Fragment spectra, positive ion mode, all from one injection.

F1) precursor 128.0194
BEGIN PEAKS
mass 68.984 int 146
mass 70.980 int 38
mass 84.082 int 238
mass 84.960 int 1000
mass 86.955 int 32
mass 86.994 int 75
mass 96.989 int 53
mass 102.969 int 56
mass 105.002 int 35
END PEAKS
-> Reads as inorganic or metal-containing ion. Retention 0.2 min.

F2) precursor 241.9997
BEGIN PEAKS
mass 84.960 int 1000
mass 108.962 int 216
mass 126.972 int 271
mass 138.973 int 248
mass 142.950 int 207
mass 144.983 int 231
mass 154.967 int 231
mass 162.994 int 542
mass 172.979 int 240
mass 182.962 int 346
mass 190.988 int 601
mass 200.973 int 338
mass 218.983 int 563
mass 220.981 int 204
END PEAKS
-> Reads as inorganic or metal-containing ion. Retention 0.2 min.

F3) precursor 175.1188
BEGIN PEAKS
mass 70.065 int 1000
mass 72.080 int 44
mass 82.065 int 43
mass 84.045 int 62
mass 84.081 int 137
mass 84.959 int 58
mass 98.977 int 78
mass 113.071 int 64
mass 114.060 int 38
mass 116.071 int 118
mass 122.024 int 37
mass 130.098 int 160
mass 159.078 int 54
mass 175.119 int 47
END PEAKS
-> [M+H]+ of C6H14N4O2, probably Arginine, NC(N)=NCCCC(N)C(=O)O. Class: Carboxylic acids and derivatives. Retention 0.2 min.
Structure candidates for C6H14N4O2 [M+H]+, most likely first: Arginine, NC(N)=NCCCC(N)C(=O)O: 70%; not listed: 30%
Fragment ions: 70.065 C4H8N+; 72.080 C4H10N+; 82.065 C5H8N+ (CH7N3O2 lost); 84.045 C4H6NO+ (C2H9N3O lost); 84.081 C5H10N+ (CH5N3O2 lost); 113.071 C5H9N2O+ (CH6N2O lost); 116.071 C5H10NO2+ from *CCCC(N)C(=O)O; 130.098 C5H12N3O+ (CH3NO lost); 175.119 C6H15N4O2+ (precursor)

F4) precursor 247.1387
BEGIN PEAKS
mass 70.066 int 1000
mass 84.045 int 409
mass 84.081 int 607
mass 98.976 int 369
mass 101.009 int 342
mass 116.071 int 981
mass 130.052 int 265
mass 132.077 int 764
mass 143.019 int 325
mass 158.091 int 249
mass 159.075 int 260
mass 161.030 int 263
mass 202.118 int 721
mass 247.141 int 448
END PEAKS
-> Best ion formula, uncertain: C9H19N4O4+. Another ion of the same compound would help confirm this. Retention 0.3 min.
Fragment ions: 70.066 C4H8N+; 84.045 C4H6NO+; 84.081 C5H10N+; 116.071 C5H10NO2+; 132.077 C4H10N3O2+; 158.091 C6H12N3O2+ (C3H7NO2 lost); 159.075 C6H11N2O3+ (C3H8N2O lost); 202.118 C8H16N3O3+ (CH3NO lost); 247.141 C9H19N4O4+ (precursor)

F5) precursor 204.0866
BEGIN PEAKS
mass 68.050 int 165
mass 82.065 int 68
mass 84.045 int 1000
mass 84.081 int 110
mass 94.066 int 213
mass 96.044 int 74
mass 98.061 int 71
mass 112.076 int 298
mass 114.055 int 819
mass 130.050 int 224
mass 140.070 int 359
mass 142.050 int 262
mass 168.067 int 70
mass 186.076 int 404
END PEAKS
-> Tentatively 1-(2,3-dihydroxypropyl)-5-oxopyrrolidine-2-carboxylic acid, O=C(O)C1CCC(=O)N1CC(O)CO (C8H13NO5, [M+H]+). Class: Carboxylic acids and derivatives. Retention 0.3 min.
Structure candidates for C8H13NO5 [M+H]+, most likely first: 1-(2,3-dihydroxypropyl)-5-oxopyrrolidine-2-carboxylic acid, O=C(O)C1CCC(=O)N1CC(O)CO: 52%; 3-hydroxy-2-(4-hydroxy-2-oxopyrrolidin-1-yl)butanoic acid, CC(O)C(C(=O)O)N1CC(O)CC1=O: 4%; O=C(O)CN1C(=O)CCC1C(O)CO (in silico): 3%; not listed: 41%
Fragment ions: 68.050 C4H6N+; 82.065 C5H8N+; 84.045 C4H6NO+; 84.081 C5H10N+; 94.066 C6H8N+; 96.044 C5H6NO+; 98.061 C5H8NO+; 112.076 C6H10NO+ (C2H4O4 lost); 114.055 C5H8NO2+ (C3H6O3 lost); 130.050 C5H8NO3+ (C3H6O2 lost); 140.070 C7H10NO2+ (CH2O2 + H2O lost); 142.050 C6H8NO3+ (C2H6O2 lost); 168.067 C8H10NO3+ (2 H2O lost); 186.076 C8H12NO4+ (H2O lost)

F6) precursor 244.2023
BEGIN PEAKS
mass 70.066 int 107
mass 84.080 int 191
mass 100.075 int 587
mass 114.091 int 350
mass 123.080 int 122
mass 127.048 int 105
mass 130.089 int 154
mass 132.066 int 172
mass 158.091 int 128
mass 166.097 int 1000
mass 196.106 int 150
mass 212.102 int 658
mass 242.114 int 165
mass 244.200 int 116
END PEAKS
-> The ion is C12H26N3O2+. A better scan would help confirm this. Much of the strong signal is not assigned to this ion. Retention 0.4 min.

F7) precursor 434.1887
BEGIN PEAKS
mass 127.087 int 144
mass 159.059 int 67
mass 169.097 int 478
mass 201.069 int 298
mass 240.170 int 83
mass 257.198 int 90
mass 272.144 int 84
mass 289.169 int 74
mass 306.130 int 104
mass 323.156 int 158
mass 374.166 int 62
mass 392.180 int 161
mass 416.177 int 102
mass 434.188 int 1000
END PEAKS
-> C17H32N5O4S2+; most likely C17H31N5O4S2 as [M+H]+. No structure assigned. Class: Carboxylic acids and derivatives. Retention 0.4 min.
Fragment ions: 127.087 C6H11N2O+; 159.059 C6H11N2OS+; 169.097 C8H13N2O2+; 240.170 C12H22N3O2+; 257.198 C12H25N4O2+; 272.144 C12H22N3O2S+; 289.169 C12H25N4O2S+; 374.166 C15H28N5O2S2+ (C2H4O2 lost); 392.180 C15H30N5O3S2+ (C2H2O lost); 416.177 C17H30N5O3S2+ (H2O lost); 434.188 C17H32N5O4S2+ (precursor)

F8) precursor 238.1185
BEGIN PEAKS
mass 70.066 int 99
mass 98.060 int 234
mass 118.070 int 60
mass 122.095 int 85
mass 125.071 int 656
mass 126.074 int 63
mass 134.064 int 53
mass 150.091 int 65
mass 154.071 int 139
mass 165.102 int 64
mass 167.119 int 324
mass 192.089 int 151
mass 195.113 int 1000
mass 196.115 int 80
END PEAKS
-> Best ion formula, uncertain: C11H16N3O3+. Retention 0.5 min.
Fragment ions: 70.066 C4H8N+; 98.060 C5H8NO+; 122.095 C8H12N+; 125.071 C6H9N2O+; 150.091 C9H12NO+ (C2H4N2O2 lost); 165.102 C9H13N2O+ (C2H3NO2 lost); 167.119 C9H15N2O+ (C2HNO2 lost); 195.113 C10H15N2O2+ (HNCO lost)

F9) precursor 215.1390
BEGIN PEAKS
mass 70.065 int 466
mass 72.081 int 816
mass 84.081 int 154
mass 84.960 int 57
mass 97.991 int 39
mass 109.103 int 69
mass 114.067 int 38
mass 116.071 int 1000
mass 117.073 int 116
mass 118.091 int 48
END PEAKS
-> Likely Valylproline, CC(C)C(N)C(=O)N1CCCC1C(=O)O or a close isomer (C10H18N2O3, [M+H]+). Class: Carboxylic acids and derivatives. Retention 0.5 min.
Structure candidates for C10H18N2O3 [M+H]+, most likely first: Valylproline, CC(C)C(N)C(=O)N1CCCC1C(=O)O: 75%; not listed: 25%
Fragment ions: 70.065 C4H8N+; 72.081 C4H10N+; 84.081 C5H10N+; 109.103 C8H13+; 116.071 C5H10NO2+ (C5H9NO lost)

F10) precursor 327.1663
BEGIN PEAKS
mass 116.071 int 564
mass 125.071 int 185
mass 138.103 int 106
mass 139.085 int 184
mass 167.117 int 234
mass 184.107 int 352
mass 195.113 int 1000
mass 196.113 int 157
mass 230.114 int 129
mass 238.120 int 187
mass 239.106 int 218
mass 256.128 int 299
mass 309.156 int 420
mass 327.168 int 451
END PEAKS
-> C14H23N4O5+; most likely C14H22N4O5 as [M+H]+. No structure assigned. Retention 0.7 min.
Structure candidates for C14H22N4O5 [M+H]+, most likely first: Pro-Asn-Pro, NC(=O)CC(NC(=O)C1CCCN1)C(=O)N1CCCC1C(=O)O: 5%; Asn-Pro-Pro, NC(=O)CC(N)C(=O)N1CCCC1C(=O)N1CCCC1C(=O)O: 5%; not listed: 90%
Fragment ions: 116.071 C5H10NO2+; 125.071 C6H9N2O+; 139.085 C7H11N2O+; 167.117 C9H15N2O+; 184.107 C8H14N3O2+; 195.113 C10H15N2O2+; 230.114 C9H16N3O4+ (C5H7NO lost); 256.128 C11H18N3O4+ (C3H5NO lost); 309.156 C14H21N4O4+ (H2O lost)

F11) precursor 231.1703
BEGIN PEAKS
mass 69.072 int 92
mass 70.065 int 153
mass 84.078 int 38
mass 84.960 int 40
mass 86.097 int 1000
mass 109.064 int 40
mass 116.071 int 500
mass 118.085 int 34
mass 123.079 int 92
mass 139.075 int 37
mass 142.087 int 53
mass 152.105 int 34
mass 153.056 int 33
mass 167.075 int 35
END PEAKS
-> [M+H]+ of C11H22N2O3; a weak lead is H-Ile-Val-OH, CCC(C)C(N)C(=O)NC(C(=O)O)C(C)C or something close to it. Class: Carboxylic acids and derivatives. Retention 0.8 min.
Structure candidates for C11H22N2O3 [M+H]+, most likely first: H-Ile-Val-OH, CCC(C)C(N)C(=O)NC(C(=O)O)C(C)C: 11%; Leucylvaline, CC(C)CC(N)C(=O)NC(C(=O)O)C(C)C: 9%; not listed: 80%
Fragment ions: 70.065 C4H8N+; 86.097 C5H12N+; 109.064 C7H9O+; 116.071 C5H10NO2+; 123.079 C8H11O+; 142.087 C7H12NO2+ (C4H11NO lost)

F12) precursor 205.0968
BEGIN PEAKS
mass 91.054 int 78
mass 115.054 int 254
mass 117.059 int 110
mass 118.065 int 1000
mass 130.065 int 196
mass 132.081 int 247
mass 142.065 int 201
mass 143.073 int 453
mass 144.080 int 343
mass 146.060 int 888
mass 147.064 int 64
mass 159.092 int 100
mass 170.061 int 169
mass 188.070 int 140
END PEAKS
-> [M+H]+ of C11H12N2O2, probably Tryptophan, NC(Cc1c[nH]c2ccccc12)C(=O)O. Class: Indoles and derivatives. Retention 0.9 min.
Structure candidates for C11H12N2O2 [M+H]+, most likely first: Tryptophan, NC(Cc1c[nH]c2ccccc12)C(=O)O: 72%; not listed: 28%
Fragment ions: 91.054 C7H7+; 115.054 C9H7+ (C2H6N2O2 lost); 118.065 C8H8N+ from *c1c[nH]c2ccccc12; 130.065 C9H8N+ indolylmethyl (quinolinium); 132.081 C9H10N+ from *Cc1c[nH]c2ccccc12; 142.065 C10H8N+ (CH5NO2 lost); 144.080 C10H10N+ (CH3NO2 lost); 146.060 C9H8NO+ (C2H5NO lost); 159.092 C10H11N2+ tryptophan immonium; 170.061 C11H8NO+ (H2O + NH3 lost); 188.070 C11H10NO2+ (NH3 lost)

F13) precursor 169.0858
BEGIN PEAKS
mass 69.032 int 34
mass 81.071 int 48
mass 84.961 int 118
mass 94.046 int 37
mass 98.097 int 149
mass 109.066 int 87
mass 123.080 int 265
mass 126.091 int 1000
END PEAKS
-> C9H13O3+; most likely C9H12O3 as [M+H]+. No structure assigned. Much of the strong signal is not assigned to this ion. Retention 1.0 min.

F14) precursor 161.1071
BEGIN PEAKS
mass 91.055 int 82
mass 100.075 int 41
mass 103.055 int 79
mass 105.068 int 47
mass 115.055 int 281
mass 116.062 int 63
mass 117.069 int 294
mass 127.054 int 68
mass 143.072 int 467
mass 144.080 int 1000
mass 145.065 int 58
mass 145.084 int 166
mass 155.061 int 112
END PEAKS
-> [M+H]+ of C10H12N2, probably Tryptamine, NCCc1c[nH]c2ccccc12. Class: Indoles and derivatives. Retention 1.3 min.
Structure candidates for C10H12N2 [M+H]+, most likely first: Tryptamine, NCCc1c[nH]c2ccccc12: 83%; not listed: 17%
Fragment ions: 91.055 C7H7+ (C3H6N2 lost); 103.055 C8H7+ (C2H6N2 lost); 105.068 C8H9+ (C2H4N2 lost); 115.055 C9H7+ (CH6N2 lost); 117.069 C9H9+ (CH4N2 lost); 144.080 C10H10N+ (NH3 lost)

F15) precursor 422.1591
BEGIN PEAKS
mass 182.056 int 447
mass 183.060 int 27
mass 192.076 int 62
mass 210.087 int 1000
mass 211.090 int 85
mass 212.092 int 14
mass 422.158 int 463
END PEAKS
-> Tentatively O=c1n(CCCN2CCN(c3ccc(O)c(Cl)c3)CC2)nc2n1C=CC(O)C2O (C19H24ClN5O4, [M+H]+). Class: Diazinanes. Retention 1.4 min.
Structure candidates for C19H24ClN5O4 [M+H]+, most likely first: O=c1n(CCCN2CCN(c3ccc(O)c(Cl)c3)CC2)nc2n1C=CC(O)C2O: 50%; not listed: 50%

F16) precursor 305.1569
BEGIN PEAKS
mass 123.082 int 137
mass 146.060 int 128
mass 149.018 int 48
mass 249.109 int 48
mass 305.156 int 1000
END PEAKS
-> The ion is C12H26NaO7+. Another ion of the same compound would help confirm this. Retention 2.2 min.

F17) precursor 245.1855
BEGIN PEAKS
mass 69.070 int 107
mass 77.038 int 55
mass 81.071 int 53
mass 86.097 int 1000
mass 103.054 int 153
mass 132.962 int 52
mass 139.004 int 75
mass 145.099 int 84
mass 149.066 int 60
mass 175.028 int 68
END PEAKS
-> Best ion formula, uncertain: C12H25N2O3+. Class: Carboxylic acids and derivatives. Retention 2.7 min.
Structure candidates for C12H24N2O3 [M+H]+, most likely first: Leucylleucine, CC(C)CC(N)C(=O)NC(CC(C)C)C(=O)O: 17%; not listed: 83%
Fragment ions: 69.070 C5H9+; 77.038 C6H5+; 81.071 C6H9+; 86.097 C5H12N+; 103.054 C8H7+; 145.099 C11H13+

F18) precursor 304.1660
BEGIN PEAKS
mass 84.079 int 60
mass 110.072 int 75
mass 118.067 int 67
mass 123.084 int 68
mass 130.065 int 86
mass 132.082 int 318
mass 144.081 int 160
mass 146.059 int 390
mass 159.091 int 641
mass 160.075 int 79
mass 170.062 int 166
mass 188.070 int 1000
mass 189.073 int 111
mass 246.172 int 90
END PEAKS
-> [M+H]+ of C16H21N3O3; a weak lead is Val-trp, CC(C)C(N)C(=O)NC(Cc1c[nH]c2ccccc12)C(=O)O or something close to it. Class: Carboxylic acids and derivatives. Retention 3.0 min.
Structure candidates for C16H21N3O3 [M+H]+, most likely first: Val-trp, CC(C)C(N)C(=O)NC(Cc1c[nH]c2ccccc12)C(=O)O: 61%; 2-(2-aminopentanoylamino)-3-(1H-indol-3-yl)propanoic acid, CCCC(N)C(=O)NC(Cc1c[nH]c2ccccc12)C(=O)O: 7%; tryptophylvaline, CC(C)C(NC(=O)C(N)Cc1c[nH]c2ccccc12)C(=O)O: 4%; not listed: 28%
Fragment ions: 84.079 C5H10N+; 130.065 C9H8N+; 132.082 C9H10N+; 144.081 C10H10N+; 146.059 C9H8NO+; 159.091 C10H11N2+; 160.075 C10H10NO+; 188.070 C11H10NO2+

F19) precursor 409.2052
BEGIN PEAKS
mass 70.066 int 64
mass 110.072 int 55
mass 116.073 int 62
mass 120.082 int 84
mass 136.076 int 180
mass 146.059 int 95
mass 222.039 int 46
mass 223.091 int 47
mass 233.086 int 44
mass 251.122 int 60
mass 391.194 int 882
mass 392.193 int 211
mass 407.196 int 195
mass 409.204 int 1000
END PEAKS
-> C19H29N4O6+; most likely C19H28N4O6 as [M+H]+. No structure assigned. A better scan would help confirm this. Retention 3.2 min.
Fragment ions: 70.066 C4H8N+; 110.072 C5H8N3+; 120.082 C8H10N+; 136.076 C8H10NO+; 146.059 C9H8NO+; 222.039 C10H8NO5+; 223.091 C7H15N2O6+; 233.086 C7H13N4O5+; 251.122 C9H19N2O6+; 391.194 C19H27N4O5+ (H2O lost); 409.204 C19H29N4O6+ (precursor)

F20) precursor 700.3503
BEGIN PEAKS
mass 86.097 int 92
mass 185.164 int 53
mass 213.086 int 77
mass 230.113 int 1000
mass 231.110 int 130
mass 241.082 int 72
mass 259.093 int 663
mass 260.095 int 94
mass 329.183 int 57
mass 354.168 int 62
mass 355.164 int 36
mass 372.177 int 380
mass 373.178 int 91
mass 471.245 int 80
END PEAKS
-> [M+H]+ of C30H49N7O12; a weak lead is CCC(C)C(NC(=O)C(CCC(=O)O)NC(=O)C(N)CCC(=O)O)C(=O)NC(C(=O)N1CCCC1C(=O)NC(CC(N)=O)C(=O)O)C(C)C or something close to it. Retention 3.2 min.
Structure candidates for C30H49N7O12 [M+H]+, most likely first: CCC(C)C(NC(=O)C(CCC(=O)O)NC(=O)C(N)CCC(=O)O)C(=O)NC(C(=O)N1CCCC1C(=O)NC(CC(N)=O)C(=O)O)C(C)C: 33%; not listed: 67%
Fragment ions: 86.097 C5H12N+; 185.164 C10H21N2O+

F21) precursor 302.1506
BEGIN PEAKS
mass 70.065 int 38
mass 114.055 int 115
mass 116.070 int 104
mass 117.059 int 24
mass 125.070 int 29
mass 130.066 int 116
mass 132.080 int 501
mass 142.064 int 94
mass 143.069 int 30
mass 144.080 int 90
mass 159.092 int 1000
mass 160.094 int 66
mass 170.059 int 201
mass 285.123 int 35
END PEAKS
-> Likely trp-pro, NC(Cc1c[nH]c2ccccc12)C(=O)N1CCCC1C(=O)O or a close isomer (C16H19N3O3, [M+H]+). Class: Carboxylic acids and derivatives. Retention 3.3 min.
Structure candidates for C16H19N3O3 [M+H]+, most likely first: trp-pro, NC(Cc1c[nH]c2ccccc12)C(=O)N1CCCC1C(=O)O: 84%; not listed: 16%
Fragment ions: 114.055 C5H8NO2+; 116.070 C5H10NO2+; 130.066 C9H8N+; 132.080 C9H10N+; 142.064 C10H8N+; 144.080 C10H10N+; 159.092 C10H11N2+; 170.059 C11H8NO+

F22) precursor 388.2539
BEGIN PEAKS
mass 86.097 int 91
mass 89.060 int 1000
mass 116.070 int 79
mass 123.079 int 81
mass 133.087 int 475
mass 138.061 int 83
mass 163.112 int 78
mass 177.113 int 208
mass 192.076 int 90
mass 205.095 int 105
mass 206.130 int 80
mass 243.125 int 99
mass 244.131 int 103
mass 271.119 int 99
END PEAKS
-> [M+NH4]+ of C16H34O9, probably Octaethylene glycol, OCCOCCOCCOCCOCCOCCOCCOCCO. Class: Organooxygen compounds. A better scan would help confirm this. Retention 3.3 min.
Structure candidates for C16H34O9 [M+NH4]+, most likely first: Octaethylene glycol, OCCOCCOCCOCCOCCOCCOCCOCCO: 85%; not listed: 15%
Fragment ions: 89.060 C4H9O2+ from *CCOCCO; 123.079 C8H11O+; 133.087 C6H13O3+ from *CCOCCOCCO; 163.112 C11H15O+; 177.113 C8H17O4+ from *CCOCCOCCOCCO

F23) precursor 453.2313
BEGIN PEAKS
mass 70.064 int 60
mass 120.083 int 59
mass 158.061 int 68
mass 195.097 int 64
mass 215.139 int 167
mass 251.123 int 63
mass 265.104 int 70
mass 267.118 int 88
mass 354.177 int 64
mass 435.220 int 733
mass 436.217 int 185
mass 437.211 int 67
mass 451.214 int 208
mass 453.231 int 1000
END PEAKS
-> Best ion formula, uncertain: C19H34N4NaO7+. Another ion of the same compound would help confirm this. Retention 3.4 min.
Fragment ions: 70.064 C4H8N+; 158.061 C10H8NO+; 435.220 C19H32N4NaO6+ (H2O lost); 453.231 C19H34N4NaO7+ (precursor)

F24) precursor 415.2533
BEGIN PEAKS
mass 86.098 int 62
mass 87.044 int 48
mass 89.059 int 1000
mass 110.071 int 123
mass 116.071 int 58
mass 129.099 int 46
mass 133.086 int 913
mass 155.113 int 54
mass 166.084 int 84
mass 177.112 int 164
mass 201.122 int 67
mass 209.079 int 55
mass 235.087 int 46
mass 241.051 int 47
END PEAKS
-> [M+H]+ of C18H38O10, probably Nonaethylene glycol, OCCOCCOCCOCCOCCOCCOCCOCCOCCO. Class: Organooxygen compounds. Retention 3.5 min.
Structure candidates for C18H38O10 [M+H]+, most likely first: Nonaethylene glycol, OCCOCCOCCOCCOCCOCCOCCOCCOCCO: 88%; not listed: 12%
Fragment ions: 87.044 C4H7O2+; 89.059 C4H9O2+ from *CCOCCO; 133.086 C6H13O3+ from *CCOCCOCCO; 177.112 C8H17O4+ from *CCOCCOCCOCCO; 209.079 C11H13O4+

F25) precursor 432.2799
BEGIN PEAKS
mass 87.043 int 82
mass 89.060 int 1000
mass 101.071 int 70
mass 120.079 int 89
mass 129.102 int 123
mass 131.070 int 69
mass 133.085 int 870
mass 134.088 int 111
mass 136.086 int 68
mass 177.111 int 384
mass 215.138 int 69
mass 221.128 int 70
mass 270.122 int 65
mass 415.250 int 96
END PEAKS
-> [M+NH4]+ of C18H38O10, probably Nonaethylene glycol, OCCOCCOCCOCCOCCOCCOCCOCCOCCO. Class: Organooxygen compounds. Retention 3.5 min.
Structure candidates for C18H38O10 [M+NH4]+, most likely first: Nonaethylene glycol, OCCOCCOCCOCCOCCOCCOCCOCCOCCO: 82%; not listed: 18%
Fragment ions: 87.043 C4H7O2+; 89.060 C4H9O2+ from *CCOCCO; 131.070 C6H11O3+; 133.085 C6H13O3+ from *CCOCCOCCO; 177.111 C8H17O4+ from *CCOCCOCCOCCO; 415.250 C18H39O10+ (NH3 lost)

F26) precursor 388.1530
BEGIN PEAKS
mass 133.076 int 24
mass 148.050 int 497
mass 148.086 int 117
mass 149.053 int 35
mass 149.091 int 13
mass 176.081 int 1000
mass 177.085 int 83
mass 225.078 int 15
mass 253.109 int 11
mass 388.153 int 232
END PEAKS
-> Tentatively 4'-hydroxytrazodone, O=c1n(CCCN2CCN(c3ccc(O)c(Cl)c3)CC2)nc2ccccn12 (C19H22ClN5O2, [M+H]+). Class: Diazinanes. Retention 3.5 min.
Structure candidates for C19H22ClN5O2 [M+H]+, most likely first: 4'-hydroxytrazodone, O=c1n(CCCN2CCN(c3ccc(O)c(Cl)c3)CC2)nc2ccccn12: 63%; O=c1n(CCC[N+]2([O-])CCN(c3cccc(Cl)c3)CC2)nc2ccccn12: 4%; not listed: 33%
Fragment ions: 148.050 C7H6N3O+; 148.086 C8H10N3+; 388.153 C19H23ClN5O2+ (precursor)

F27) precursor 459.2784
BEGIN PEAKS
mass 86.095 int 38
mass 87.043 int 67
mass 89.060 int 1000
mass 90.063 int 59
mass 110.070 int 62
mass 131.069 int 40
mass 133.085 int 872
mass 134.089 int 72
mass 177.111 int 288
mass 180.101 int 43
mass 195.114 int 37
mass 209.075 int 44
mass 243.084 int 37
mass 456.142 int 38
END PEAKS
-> [M+H]+ of C20H42O11, probably decaethylene glycol, OCCOCCOCCOCCOCCOCCOCCOCCOCCOCCO. Class: Organooxygen compounds. Retention 3.6 min.
Structure candidates for C20H42O11 [M+H]+, most likely first: decaethylene glycol, OCCOCCOCCOCCOCCOCCOCCOCCOCCOCCO: 82%; not listed: 18%
Fragment ions: 87.043 C4H7O2+; 89.060 C4H9O2+ from *CCOCCO; 133.085 C6H13O3+ from *CCOCCOCCO; 177.111 C8H17O4+ from *CCOCCOCCOCCO

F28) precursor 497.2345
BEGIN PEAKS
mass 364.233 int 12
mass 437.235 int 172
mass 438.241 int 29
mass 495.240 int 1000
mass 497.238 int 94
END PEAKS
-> The ion is C20H42KO11+. Another ion of the same compound would help confirm this. Much of the strong signal is not assigned to this ion. Retention 3.6 min.

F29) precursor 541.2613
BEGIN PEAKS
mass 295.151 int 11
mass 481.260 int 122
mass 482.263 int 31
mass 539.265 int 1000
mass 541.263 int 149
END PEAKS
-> Best ion formula, uncertain: C22H46KO12+. Another ion of the same compound would help confirm this. Much of the strong signal is not assigned to this ion. Retention 3.7 min.

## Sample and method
Source: Homo sapiens
Mass spectrometer: maXis
Sample: method: C18 RP-UHPLC, positive ESI, Bruker maXis Impact HD; material: feces (swab extract); extract: 90% ethanol, resuspended in 50% methanol
Project: feeding study
MassIVE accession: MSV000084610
